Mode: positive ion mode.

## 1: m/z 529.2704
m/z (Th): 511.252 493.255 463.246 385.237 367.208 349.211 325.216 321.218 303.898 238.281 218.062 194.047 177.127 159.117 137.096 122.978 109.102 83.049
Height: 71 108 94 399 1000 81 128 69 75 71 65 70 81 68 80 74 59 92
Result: Fragments with one fitting formula: 159.117 C12H15+, 109.102 C8H13+, 83.049 C5H7O+. Elutes at 173 s.

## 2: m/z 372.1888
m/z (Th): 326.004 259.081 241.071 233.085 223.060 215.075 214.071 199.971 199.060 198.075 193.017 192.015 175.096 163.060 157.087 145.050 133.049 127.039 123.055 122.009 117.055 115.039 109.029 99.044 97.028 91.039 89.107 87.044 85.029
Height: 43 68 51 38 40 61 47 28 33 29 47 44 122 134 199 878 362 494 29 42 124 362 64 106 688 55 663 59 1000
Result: Fragments with one fitting formula: 163.060 C6H11O5+, 157.087 C8H13O3+, 145.050 C6H9O4+, 127.039 C6H7O3+, 117.055 C5H9O3+, 115.039 C5H7O3+, 109.029 C6H5O2+, 99.044 C5H7O2+, 97.028 C5H5O2+, 91.039 C3H7O3+, 89.107 C4H13N2+, 87.044 C4H7O2+, 85.029 C4H5O2+. Elutes at 40 s.

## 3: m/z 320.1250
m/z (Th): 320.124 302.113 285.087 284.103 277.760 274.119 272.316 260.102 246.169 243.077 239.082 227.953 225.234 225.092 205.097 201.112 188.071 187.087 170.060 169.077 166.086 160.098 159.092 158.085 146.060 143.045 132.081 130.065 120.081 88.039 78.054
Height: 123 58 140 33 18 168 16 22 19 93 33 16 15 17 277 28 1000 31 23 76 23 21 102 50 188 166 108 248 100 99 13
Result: [M+H]+ of C15H17N3O5; a weak lead is NC(CC(=O)NC(Cc1c[nH]c2ccccc12)C(=O)O)C(=O)O or something close to it. Elutes at 108 s.
Candidates for C15H17N3O5 [M+H]+, with the chance of each: NC(CC(=O)NC(Cc1c[nH]c2ccccc12)C(=O)O)C(=O)O 0.40; aspartyltryptophan, NC(CC(=O)O)C(=O)NC(Cc1c[nH]c2ccccc12)C(=O)O 0.21; other 0.39
Peak assignments: 320.124 = precursor; 302.113 = C15H16N3O4+ (loss of H2O); 285.087 = C15H13N2O4+ (loss of H2O + NH3); 274.119 = C14H16N3O3+ (loss of CH2O2); 243.077 = C13H11N2O3+ (loss of C2H7NO2); 205.097 = C11H13N2O2+; 188.071 = C11H10NO2+; 169.077 = C11H9N2+; 159.092 = C10H11N2+; 146.060 = C9H8NO+; 143.045 = C5H7N2O3+; 132.081 = C9H10N+; 130.065 = C9H8N+; 120.081 = C8H10N+; 88.039 = C3H6NO2+

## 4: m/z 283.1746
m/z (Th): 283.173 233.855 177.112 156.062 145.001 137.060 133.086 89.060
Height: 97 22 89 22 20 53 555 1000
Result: Likely Hexaethylene glycol, OCCOCCOCCOCCOCCOCCO (C12H26O7, [M+H]+). Class: Organooxygen compounds. Elutes at 89 s.
Candidates for C12H26O7 [M+H]+, with the chance of each: Hexaethylene glycol, OCCOCCOCCOCCOCCOCCO 0.82; other 0.18
Peak assignments: 283.173 = precursor; 177.112 = C8H17O4+ (piece *CCOCCOCCOCCO); 137.060 = C8H9O2+; 133.086 = C6H13O3+ (piece *CCOCCOCCO); 89.060 = C4H9O2+ (piece *CCOCCO)

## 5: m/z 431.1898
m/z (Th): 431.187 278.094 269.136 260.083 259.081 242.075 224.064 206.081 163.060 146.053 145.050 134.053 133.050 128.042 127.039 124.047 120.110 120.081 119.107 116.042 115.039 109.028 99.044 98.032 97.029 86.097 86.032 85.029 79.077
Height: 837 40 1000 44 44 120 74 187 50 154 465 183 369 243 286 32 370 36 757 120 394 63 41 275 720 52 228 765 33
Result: Precursor loses C6H10O5 to 269.136. Fragments with one fitting formula: 145.050 C6H9O4+, 133.050 C5H9O4+, 127.039 C6H7O3+, 119.107 C6H15O2+, 115.039 C5H7O3+, 109.028 C6H5O2+, 97.029 C5H5O2+, 86.097 C5H12N+, 85.029 C4H5O2+. Elutes at 117 s.

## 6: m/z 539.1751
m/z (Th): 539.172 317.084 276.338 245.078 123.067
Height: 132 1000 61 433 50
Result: Ion formula probably C23H32NaO13+. Elutes at 183 s.
Peak assignments: 539.172 = precursor; 317.084 = C11H18NaO9+; 245.078 = C12H14NaO4+

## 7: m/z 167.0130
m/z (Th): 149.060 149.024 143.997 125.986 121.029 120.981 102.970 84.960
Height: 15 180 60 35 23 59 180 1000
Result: Likely inorganic or metal-containing ion. Elutes at 100 s.

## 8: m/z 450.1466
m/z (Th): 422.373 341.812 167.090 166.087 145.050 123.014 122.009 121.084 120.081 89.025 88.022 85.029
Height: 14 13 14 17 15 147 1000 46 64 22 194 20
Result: Candidate ion formulas, none certain: C22H25N3NaO4S+ (88% of fragment height). Fragments with one fitting formula: 120.081 C8H10N+. Elutes at 37 s.

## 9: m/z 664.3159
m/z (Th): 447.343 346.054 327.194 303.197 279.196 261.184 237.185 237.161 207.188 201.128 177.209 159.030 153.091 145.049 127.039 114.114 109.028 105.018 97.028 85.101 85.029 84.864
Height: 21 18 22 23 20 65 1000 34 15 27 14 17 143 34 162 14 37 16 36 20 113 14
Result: Fragments with one fitting formula: 153.091 C9H13O2+, 127.039 C6H7O3+, 85.029 C4H5O2+. Elutes at 174 s.

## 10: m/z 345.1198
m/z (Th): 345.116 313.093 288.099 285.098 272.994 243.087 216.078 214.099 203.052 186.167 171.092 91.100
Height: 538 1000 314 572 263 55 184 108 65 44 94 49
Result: Candidate ion formulas, none certain: C16H17N4O5+ (75% of fragment height). The first would be C16H16N4O5 as [M+H]+. If C16H17N4O5+: fragment formulas: 313.093 C15H13N4O4+, 285.098 C14H13N4O3+, 243.087 C12H11N4O2+, 171.092 C11H11N2+. Precursor loses CH4O to 313.093, C2H4O2 to 285.098, C5H7NO3 to 216.078. Elutes at 149 s.

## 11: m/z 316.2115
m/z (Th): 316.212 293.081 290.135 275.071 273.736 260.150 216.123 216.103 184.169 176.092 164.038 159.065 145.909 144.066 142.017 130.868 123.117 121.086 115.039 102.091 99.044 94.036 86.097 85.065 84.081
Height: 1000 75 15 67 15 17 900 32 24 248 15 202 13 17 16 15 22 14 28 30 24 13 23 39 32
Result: Tentatively COC(=O)CCC(=O)OCCN1C(C)(C)CC(O)CC1(C)C (C16H29NO5, [M+H]+). Elutes at 86 s.
Candidates for C16H29NO5 [M+H]+, with the chance of each: COC(=O)CCC(=O)OCCN1C(C)(C)CC(O)CC1(C)C 0.64; C=C(CC(=O)OC)OOCCN1C(C)(C)CC(O)CC1(C)C 0.06; COC(=O)CCC(=O)OCCN1C(C)(C)CCC(O)C1(C)C 0.03; other 0.27
Peak assignments: 316.212 = precursor; 216.123 = C10H18NO4+; 176.092 = C7H14NO4+; 159.065 = C7H11O4+; 85.065 = C5H9O+

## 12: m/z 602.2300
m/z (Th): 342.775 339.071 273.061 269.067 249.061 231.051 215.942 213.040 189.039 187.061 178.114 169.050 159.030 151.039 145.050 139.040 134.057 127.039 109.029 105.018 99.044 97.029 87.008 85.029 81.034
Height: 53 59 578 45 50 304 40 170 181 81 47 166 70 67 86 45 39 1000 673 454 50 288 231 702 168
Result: Ion formula probably C23H40NO17+. Elutes at 155 s.
Peak assignments: 273.061 = C11H13O8+; 269.067 = C12H13O7+; 249.061 = C9H13O8+; 213.040 = C9H9O6+; 189.039 = C7H9O6+; 187.061 = C8H11O5+; 169.050 = C8H9O4+; 159.030 = C6H7O5+; 151.039 = C8H7O3+; 145.050 = C6H9O4+; 139.040 = C7H7O3+; 127.039 = C6H7O3+; 109.029 = C6H5O2+; 105.018 = C3H5O4+; 99.044 = C5H7O2+; 97.029 = C5H5O2+; 87.008 = C3H3O3+; 85.029 = C4H5O2+; 81.034 = C5H5O+

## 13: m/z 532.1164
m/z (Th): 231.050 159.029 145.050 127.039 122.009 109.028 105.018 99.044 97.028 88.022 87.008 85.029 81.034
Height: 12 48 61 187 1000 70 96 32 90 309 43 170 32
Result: Candidate ion formulas, none certain: C18H30NO13S2+ (100% of fragment height). Fragments with one fitting formula: 145.050 C6H9O4+, 127.039 C6H7O3+, 109.028 C6H5O2+, 105.018 C3H5O4+, 97.028 C5H5O2+, 85.029 C4H5O2+. Elutes at 102 s.

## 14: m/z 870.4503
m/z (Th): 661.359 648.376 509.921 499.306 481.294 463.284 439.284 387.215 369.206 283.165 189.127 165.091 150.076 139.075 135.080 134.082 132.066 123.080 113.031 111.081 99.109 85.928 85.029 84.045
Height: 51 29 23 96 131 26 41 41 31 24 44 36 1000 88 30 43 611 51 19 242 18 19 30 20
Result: Fragments with one fitting formula: 150.076 C5H12NO4+, 132.066 C5H10NO3+, 111.081 C7H11O+. Elutes at 195 s.

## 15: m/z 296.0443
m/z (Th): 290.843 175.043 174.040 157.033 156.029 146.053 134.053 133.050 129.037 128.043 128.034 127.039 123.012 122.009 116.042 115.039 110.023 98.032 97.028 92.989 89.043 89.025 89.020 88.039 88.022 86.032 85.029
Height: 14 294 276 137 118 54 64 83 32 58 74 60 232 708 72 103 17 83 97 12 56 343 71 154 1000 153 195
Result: Fragments with one fitting formula: 156.029 C6H6NO4+, 133.050 C5H9O4+, 128.034 C5H6NO3+, 127.039 C6H7O3+, 115.039 C5H7O3+, 97.028 C5H5O2+, 88.039 C3H6NO2+, 85.029 C4H5O2+. Elutes at 119 s.

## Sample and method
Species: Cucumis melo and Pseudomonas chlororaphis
Mass spectrometer: Q Exactive
Preparation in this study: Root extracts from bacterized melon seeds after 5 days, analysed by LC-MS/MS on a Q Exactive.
Time: 5 days
Strain: FZB42
Setting: root position: inicio
Material: seed root
Data set: Bacterized roots 3
